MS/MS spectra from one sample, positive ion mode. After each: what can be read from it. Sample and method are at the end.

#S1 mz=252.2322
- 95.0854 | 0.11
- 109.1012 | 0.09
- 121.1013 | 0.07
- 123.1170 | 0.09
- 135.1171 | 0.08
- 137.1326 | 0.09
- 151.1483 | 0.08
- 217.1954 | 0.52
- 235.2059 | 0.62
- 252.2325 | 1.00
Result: Likely formula C16H29NO ([M+H]+, ion C16H30NO+). Likely class: Fatty Acyls. Observed at 983 s.
Fragment ions: 95.0854: C7H11+; 109.1012: C8H13+; 121.1013: C9H13+; 123.1170: C9H15+; 135.1171: C10H15+; 137.1326: C10H17+; 151.1483: C11H19+; 217.1954: C16H25+ (loss of H2O + NH3); 235.2059: C16H27O+ (loss of NH3); 252.2325: precursor

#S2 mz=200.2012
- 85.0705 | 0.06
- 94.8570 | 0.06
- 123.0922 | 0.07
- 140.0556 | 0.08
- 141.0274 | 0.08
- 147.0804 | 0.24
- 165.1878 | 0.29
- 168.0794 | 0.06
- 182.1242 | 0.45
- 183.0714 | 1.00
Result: Tentative composition C12H26NO+. Much of the strong signal is not assigned to this ion. Observed at 1039 s.

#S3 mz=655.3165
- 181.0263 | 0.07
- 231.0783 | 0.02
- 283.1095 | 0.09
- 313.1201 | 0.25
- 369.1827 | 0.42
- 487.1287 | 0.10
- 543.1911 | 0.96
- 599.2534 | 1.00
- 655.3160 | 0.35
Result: Precursor loses C4H8 to 599.2534. Candidate ion formulas, none certain: C40H44N2NaO5+ (score 0.15, explains 100%). Observed at 1020 s.

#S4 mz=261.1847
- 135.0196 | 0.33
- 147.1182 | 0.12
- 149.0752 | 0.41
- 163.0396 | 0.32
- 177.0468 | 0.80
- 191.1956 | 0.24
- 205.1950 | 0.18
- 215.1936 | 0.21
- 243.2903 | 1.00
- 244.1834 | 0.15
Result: Tentative composition C17H25O2+. A better scan would help confirm this. Much of the strong signal is not assigned to this ion. Observed at 967 s.

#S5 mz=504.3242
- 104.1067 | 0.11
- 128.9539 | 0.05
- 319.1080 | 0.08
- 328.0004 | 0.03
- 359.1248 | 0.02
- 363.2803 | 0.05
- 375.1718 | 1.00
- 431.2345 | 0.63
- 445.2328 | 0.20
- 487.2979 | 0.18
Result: Tentative composition C29H47NO4P+. Observed at 993 s.
Fragment ions: 319.1080: C17H20O4P+; 375.1718: C21H28O4P+; 431.2345: C25H36O4P+ (loss of C4H11N); 487.2979: C29H44O4P+ (loss of NH3)
Ranked candidates for C29H43O4P [M+NH4]+: CC(C)(C)c1cc2c(c(C(C)(C)C)c1)OP(=O)(O)Oc1c(cc(C(C)(C)C)cc1C(C)(C)C)C2 (0.47); other (0.53)

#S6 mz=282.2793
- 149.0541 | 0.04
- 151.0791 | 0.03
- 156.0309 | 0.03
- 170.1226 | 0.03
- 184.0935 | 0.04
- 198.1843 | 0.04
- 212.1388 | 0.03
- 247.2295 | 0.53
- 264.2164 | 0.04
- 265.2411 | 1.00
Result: Tentative composition C18H36NO+. Observed at 1054 s.

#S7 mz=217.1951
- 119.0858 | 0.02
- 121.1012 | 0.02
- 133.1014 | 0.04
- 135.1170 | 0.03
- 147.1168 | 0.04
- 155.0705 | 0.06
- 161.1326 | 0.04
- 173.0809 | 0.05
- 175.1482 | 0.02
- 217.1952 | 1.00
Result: Composition C16H25+; not identified further. Observed at 1050 s.
Fragment ions: 119.0858: C9H11+ (loss of C7H14); 121.1012: C9H13+ (loss of C7H12); 133.1014: C10H13+ (loss of C6H12); 135.1170: C10H15+ (loss of C6H10); 147.1168: C11H15+ (loss of C5H10); 161.1326: C12H17+ (loss of C4H8); 175.1482: C13H19+ (loss of C3H6); 217.1952: precursor

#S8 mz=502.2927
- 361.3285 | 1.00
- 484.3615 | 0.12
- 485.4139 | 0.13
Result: Tentative composition C25H45NO7P+. A better scan would help confirm this. Observed at 955 s.

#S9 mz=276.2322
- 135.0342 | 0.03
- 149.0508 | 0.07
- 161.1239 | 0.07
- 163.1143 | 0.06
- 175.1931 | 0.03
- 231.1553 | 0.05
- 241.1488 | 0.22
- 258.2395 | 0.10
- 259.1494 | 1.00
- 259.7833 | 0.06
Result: Composition C18H30NO+; not identified further. A better scan would help confirm this. Much of the strong signal is not assigned to this ion. Observed at 1050 s.

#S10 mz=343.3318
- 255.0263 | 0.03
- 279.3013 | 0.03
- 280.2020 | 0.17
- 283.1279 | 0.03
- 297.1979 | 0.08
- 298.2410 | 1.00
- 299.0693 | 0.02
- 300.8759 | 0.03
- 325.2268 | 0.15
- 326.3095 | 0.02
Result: Tentative composition C20H43N2O2+. A better scan would help confirm this. Much of the strong signal is not assigned to this ion. Observed at 977 s.

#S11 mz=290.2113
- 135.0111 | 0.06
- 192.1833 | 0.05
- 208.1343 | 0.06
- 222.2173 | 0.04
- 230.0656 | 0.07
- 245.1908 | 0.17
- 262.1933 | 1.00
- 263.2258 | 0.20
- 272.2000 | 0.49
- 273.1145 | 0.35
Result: Likely formula C18H27NO2 ([M+H]+, ion C18H28NO2+). Observed at 963 s.
Fragment ions: 208.1343: C12H18NO2+ (loss of C6H10); 245.1908: C17H25O+ (loss of CH3NO); 262.1933: C17H26O2+•; 272.2000: C18H26NO+ (loss of H2O)

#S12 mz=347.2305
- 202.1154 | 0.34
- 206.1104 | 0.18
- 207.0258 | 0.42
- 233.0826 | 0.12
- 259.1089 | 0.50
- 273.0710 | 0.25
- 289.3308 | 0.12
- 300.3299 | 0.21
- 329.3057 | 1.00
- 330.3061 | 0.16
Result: Tentative composition C18H32N2NaO3+. A better scan would help confirm this. Observed at 959 s.

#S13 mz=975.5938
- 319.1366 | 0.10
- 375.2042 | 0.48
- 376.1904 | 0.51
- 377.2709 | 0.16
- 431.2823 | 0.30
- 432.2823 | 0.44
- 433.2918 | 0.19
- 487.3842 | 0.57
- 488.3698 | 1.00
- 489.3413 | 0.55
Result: Tentative composition C58H87O8P2+. The selected precursor is its M+2 isotope peak. Observed at 939 s.

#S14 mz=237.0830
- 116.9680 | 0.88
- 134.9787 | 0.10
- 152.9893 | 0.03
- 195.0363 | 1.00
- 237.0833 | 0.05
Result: Reads as calcium adduct ion (CaC8H21O3S+). Observed at 961 s.

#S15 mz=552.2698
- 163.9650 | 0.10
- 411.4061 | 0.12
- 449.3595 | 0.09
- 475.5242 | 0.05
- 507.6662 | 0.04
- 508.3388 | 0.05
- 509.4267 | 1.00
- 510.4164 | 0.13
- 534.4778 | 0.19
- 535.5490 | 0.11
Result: Composition C26H44NNaO8P+; not identified further. A better scan would help confirm this. Much of the strong signal is not assigned to this ion. Observed at 1043 s.

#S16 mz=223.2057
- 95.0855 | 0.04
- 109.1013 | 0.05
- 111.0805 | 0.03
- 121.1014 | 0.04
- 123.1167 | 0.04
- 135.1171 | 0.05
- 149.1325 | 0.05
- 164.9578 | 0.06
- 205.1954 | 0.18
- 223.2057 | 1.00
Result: Likely formula C15H26O ([M+H]+, ion C15H27O+). Observed at 1030 s.
Fragment ions: 95.0855: C7H11+; 109.1013: C8H13+; 111.0805: C7H11O+; 121.1014: C9H13+; 123.1167: C9H15+; 135.1171: C10H15+ (loss of C5H12O); 149.1325: C11H17+ (loss of C4H10O); 205.1954: C15H25+ (loss of H2O); 223.2057: precursor

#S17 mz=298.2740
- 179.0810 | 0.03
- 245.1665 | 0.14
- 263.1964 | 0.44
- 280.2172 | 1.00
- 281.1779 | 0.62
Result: Composition C18H36NO2+; not identified further. A better scan would help confirm this. Much of the strong signal is not assigned to this ion. Observed at 992 s.

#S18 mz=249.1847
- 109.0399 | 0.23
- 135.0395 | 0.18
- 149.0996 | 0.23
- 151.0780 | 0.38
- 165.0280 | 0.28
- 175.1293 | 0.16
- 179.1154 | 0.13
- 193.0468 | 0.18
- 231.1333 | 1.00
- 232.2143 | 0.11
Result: Composition C16H25O2+; not identified further. A better scan would help confirm this. Much of the strong signal is not assigned to this ion. Observed at 1034 s.

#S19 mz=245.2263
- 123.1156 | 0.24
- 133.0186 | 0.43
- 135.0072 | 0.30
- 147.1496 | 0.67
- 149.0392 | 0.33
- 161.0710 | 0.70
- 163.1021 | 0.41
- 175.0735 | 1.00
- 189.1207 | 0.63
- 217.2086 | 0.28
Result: Composition C18H29+; not identified further. A better scan would help confirm this. Much of the strong signal is not assigned to this ion. Observed at 978 s.

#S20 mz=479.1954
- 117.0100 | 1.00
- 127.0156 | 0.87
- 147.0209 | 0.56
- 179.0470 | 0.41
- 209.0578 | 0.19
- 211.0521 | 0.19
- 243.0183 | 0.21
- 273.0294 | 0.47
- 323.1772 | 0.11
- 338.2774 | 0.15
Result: Likely formula C21H36O8P2 ([M+H]+, ion C21H37O8P2+). Observed at 987 s.
Fragment ions: 127.0156: C2H8O4P+; 147.0209: C5H8O3P+; 179.0470: C6H12O4P+; 209.0578: C7H14O5P+; 211.0521: C10H12O3P+; 243.0183: C6H13O6P2+; 273.0294: C7H15O7P2+; 323.1772: C18H28O3P+
Ranked candidates for C21H36O8P2 [M+H]+: COP(=O)(OC)OCC1(CO)COP(Oc2ccc(C(C)(C)C)cc2C(C)(C)C)OC1 (in silico) (0.13); other (0.87)

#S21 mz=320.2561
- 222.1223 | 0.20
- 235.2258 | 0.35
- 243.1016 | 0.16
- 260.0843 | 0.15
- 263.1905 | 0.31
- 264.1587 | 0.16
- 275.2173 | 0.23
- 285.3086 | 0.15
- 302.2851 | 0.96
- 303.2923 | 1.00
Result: Composition C18H35NNaO2+; not identified further. Another ion of the same compound would help confirm this. Observed at 1025 s.

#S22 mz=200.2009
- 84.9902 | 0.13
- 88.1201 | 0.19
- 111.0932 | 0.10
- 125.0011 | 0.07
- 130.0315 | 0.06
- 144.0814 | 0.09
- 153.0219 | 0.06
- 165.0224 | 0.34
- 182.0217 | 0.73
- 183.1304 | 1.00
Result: Tentative composition C12H26NO+. Much of the strong signal is not assigned to this ion. Observed at 981 s.

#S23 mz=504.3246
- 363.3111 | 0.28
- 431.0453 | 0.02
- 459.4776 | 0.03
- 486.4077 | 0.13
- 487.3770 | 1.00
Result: Tentative composition C29H47NO4P+. A better scan would help confirm this. Much of the strong signal is not assigned to this ion. Observed at 1056 s.

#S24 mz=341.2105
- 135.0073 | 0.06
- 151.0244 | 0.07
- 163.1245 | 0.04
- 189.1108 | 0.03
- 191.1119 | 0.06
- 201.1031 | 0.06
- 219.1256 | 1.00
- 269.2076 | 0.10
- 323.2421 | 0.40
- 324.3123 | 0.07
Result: Composition C22H29O3+; not identified further. A better scan would help confirm this. Much of the strong signal is not assigned to this ion. Observed at 1060 s.

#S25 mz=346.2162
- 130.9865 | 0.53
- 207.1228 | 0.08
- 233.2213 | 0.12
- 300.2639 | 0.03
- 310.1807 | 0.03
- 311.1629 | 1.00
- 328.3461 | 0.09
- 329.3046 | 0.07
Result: Tentative composition C24H28NO+. A better scan would help confirm this. Much of the strong signal is not assigned to this ion. Observed at 1004 s.

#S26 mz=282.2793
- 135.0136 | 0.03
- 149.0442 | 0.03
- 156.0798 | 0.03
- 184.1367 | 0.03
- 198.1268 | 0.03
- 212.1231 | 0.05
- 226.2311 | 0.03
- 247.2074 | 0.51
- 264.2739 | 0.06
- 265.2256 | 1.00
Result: Tentative composition C18H36NO+. Much of the strong signal is not assigned to this ion. Observed at 993 s.

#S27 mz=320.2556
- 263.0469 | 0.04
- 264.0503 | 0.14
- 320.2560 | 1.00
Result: Composition C18H35NNaO2+; not identified further. Another ion of the same compound would help confirm this. Observed at 950 s.

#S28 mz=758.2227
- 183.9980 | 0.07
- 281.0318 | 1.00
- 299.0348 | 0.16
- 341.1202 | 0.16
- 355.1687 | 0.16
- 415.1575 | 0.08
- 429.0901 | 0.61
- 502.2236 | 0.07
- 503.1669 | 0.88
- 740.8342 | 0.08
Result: Reads as siloxane background ion. A better scan would help confirm this. Observed at 1040 s.

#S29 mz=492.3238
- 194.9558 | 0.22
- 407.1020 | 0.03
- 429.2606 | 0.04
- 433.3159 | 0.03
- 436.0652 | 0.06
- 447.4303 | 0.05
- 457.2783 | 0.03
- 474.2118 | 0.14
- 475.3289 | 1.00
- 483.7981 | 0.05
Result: Tentative composition C28H47NO4P+. Another ion of the same compound would help confirm this. Much of the strong signal is not assigned to this ion. Observed at 972 s.

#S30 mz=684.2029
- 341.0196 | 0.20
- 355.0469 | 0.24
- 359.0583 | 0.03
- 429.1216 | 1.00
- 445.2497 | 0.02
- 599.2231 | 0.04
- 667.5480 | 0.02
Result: Reads as siloxane background ion. A better scan would help confirm this. Observed at 1049 s.

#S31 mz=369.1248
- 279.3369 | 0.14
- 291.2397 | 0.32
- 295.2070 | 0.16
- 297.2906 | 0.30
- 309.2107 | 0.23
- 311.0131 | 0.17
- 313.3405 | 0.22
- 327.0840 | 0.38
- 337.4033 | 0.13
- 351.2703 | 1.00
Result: Tentative composition C21H22O4P+. A better scan would help confirm this. Observed at 990 s.

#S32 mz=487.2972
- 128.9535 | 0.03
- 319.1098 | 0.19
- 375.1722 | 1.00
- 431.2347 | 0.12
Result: [M+H]+ of C29H43O4P; best candidate, uncertain: CC(C)(C)c1cc2c(c(C(C)(C)C)c1)OP(=O)(O)Oc1c(cc(C(C)(C)C)cc1C(C)(C)C)C2. Likely class: Organic phosphoric acids and derivatives. Observed at 997 s.
Fragment ions: 319.1098: C17H20O4P+; 375.1722: C21H28O4P+; 431.2347: C25H36O4P+ (loss of C4H8)
Ranked candidates for C29H43O4P [M+H]+: CC(C)(C)c1cc2c(c(C(C)(C)C)c1)OP(=O)(O)Oc1c(cc(C(C)(C)C)cc1C(C)(C)C)C2 (0.52); CC(C)(C)c1ccc2c(C(C)(C)C)c1Cc1c(C(C)(C)C)ccc(c1C(C)(C)C)OP(=O)(O)O2 (0.04); COP1(=O)Oc2c(cc(C(C)(C)C)cc2C(C)(C)C)-c2cc(C(C)(C)C)cc(C(C)(C)C)c2O1 (0.04); CC(C)(C)c1cc2c(c(C(C)(C)C)c1)Cc1c(cc(C(C)(C)C)cc1C(C)(C)C)OP(=O)(O)O2 (0.04); other (0.36)

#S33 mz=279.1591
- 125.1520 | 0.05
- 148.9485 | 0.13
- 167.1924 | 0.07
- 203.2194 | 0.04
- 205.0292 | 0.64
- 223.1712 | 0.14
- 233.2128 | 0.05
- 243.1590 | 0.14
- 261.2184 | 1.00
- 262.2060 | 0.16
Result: Composition C16H23O4+; not identified further. A better scan would help confirm this. Much of the strong signal is not assigned to this ion. Observed at 1015 s.

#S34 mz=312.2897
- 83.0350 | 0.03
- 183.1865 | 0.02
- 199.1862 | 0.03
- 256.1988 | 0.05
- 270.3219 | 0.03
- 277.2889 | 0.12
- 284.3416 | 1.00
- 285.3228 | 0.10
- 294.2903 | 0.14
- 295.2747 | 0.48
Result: Tentative composition C19H38NO2+. Much of the strong signal is not assigned to this ion. Observed at 1041 s.

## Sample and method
Source: Homo sapiens
Instrument: LTQ Orbitrap Velos
Sample: method: lipidomics, positive mode; treatment: MERS-CoV delta16 mutant infection; material: Calu-3 2B4 cells; time: 18 hours
Title: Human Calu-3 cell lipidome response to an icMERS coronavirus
